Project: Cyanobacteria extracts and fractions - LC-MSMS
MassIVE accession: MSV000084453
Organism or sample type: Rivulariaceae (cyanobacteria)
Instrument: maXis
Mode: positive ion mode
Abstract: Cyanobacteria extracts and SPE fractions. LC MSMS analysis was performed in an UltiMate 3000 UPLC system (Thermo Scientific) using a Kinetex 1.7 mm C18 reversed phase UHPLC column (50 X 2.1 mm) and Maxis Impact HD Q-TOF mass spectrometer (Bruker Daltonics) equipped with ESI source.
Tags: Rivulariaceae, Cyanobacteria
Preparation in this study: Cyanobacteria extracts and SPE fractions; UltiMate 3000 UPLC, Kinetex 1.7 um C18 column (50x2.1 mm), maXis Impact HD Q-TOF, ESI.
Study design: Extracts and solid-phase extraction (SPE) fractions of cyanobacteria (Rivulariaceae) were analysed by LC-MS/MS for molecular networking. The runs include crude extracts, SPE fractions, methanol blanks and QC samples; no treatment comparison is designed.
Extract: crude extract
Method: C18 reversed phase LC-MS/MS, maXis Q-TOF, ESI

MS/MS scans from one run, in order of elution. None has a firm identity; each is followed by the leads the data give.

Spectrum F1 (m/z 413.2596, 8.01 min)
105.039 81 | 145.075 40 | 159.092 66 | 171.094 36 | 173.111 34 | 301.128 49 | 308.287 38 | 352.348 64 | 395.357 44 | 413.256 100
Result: No confident formula. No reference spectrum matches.

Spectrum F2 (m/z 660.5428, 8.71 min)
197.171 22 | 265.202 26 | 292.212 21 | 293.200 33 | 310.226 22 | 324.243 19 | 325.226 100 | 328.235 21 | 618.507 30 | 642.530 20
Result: Precursor loses H2O to 642.530. No confident formula. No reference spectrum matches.

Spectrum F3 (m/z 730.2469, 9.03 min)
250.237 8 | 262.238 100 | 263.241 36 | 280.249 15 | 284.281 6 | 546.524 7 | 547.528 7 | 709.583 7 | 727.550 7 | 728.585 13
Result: No confident formula. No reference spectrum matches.
